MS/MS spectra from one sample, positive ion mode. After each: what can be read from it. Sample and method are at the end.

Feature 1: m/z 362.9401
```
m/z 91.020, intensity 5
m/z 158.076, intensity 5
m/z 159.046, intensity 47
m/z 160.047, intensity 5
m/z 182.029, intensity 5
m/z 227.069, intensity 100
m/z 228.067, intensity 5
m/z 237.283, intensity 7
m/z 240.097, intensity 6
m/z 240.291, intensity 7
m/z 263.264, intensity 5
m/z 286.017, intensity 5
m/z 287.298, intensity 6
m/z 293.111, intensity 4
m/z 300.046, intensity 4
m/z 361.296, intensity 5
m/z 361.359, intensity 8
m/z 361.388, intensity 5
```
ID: Reads as inorganic or metal-containing ion. A better scan would help confirm this. Retention time: 11.5 min.

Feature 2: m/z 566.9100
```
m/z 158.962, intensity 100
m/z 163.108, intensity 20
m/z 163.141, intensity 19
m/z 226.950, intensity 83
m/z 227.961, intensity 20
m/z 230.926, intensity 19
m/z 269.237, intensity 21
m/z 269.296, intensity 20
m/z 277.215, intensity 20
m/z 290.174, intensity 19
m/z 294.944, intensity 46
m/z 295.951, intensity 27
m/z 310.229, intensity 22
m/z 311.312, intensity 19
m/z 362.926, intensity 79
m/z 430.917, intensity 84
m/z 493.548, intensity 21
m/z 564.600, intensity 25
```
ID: Reads as inorganic or metal-containing ion. A better scan would help confirm this. Retention time: 10.8 min.

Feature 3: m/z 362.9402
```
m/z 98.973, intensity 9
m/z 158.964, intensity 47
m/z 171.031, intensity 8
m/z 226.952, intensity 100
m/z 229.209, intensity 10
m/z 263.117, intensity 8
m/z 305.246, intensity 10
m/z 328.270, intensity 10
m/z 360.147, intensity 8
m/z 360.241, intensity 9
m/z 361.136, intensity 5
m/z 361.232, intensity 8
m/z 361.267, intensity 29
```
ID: Reads as inorganic or metal-containing ion. Retention time: 11.0 min.

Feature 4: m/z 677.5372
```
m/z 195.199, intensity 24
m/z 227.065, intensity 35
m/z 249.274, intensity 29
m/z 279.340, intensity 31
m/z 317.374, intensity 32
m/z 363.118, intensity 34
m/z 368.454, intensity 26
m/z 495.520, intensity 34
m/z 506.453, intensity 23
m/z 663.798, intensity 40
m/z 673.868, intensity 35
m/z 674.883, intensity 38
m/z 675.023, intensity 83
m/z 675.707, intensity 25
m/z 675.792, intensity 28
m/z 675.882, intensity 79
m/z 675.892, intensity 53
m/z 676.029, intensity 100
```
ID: Reads as inorganic or metal-containing ion. A better scan would help confirm this. Retention time: 12.1 min.

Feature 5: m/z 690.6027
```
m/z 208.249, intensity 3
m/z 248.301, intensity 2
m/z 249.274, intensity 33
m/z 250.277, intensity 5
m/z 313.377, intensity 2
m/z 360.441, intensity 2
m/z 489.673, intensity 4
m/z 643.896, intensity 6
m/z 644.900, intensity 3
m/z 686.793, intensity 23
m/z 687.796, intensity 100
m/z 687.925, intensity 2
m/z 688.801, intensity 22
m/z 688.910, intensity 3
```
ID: Reads as inorganic or metal-containing ion. Retention time: 11.9 min.

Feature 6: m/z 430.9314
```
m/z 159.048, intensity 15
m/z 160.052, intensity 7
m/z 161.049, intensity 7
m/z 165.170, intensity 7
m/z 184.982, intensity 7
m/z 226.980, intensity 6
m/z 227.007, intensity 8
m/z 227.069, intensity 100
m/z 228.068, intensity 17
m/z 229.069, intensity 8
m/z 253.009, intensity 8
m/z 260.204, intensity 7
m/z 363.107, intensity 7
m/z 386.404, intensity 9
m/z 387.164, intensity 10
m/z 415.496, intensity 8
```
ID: Reads as inorganic or metal-containing ion. A better scan would help confirm this. Retention time: 11.5 min.

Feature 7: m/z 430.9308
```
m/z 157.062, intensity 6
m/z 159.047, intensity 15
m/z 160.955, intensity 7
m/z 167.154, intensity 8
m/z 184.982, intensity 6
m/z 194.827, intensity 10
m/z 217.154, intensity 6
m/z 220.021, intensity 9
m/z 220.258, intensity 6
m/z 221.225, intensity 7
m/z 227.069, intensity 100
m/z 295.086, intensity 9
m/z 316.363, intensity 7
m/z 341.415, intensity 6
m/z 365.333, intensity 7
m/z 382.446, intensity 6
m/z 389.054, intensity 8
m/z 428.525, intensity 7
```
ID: Reads as inorganic or metal-containing ion. A better scan would help confirm this. Retention time: 11.5 min.

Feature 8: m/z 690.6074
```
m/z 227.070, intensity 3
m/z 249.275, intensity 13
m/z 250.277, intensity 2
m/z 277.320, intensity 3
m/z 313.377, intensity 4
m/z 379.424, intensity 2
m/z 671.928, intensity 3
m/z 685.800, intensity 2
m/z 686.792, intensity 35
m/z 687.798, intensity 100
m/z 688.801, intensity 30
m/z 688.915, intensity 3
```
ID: Reads as inorganic or metal-containing ion. Retention time: 11.8 min.

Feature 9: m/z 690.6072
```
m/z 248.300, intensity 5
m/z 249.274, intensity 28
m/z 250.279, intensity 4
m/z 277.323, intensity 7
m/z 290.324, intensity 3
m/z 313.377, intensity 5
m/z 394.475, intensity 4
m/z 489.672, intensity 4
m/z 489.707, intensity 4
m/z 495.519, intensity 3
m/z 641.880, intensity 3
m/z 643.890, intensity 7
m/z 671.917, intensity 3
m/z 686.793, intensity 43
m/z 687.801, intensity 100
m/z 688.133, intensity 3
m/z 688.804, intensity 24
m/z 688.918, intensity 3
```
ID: Reads as inorganic or metal-containing ion. Retention time: 11.8 min.

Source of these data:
Organism or sample type: Cyanobacteria
Mass spectrometer: maXis
Preparation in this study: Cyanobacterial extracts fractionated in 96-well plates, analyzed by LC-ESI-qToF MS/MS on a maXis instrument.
Method: LC-ESI-qToF MS/MS, maXis
Title: Cyanobacteria
Repository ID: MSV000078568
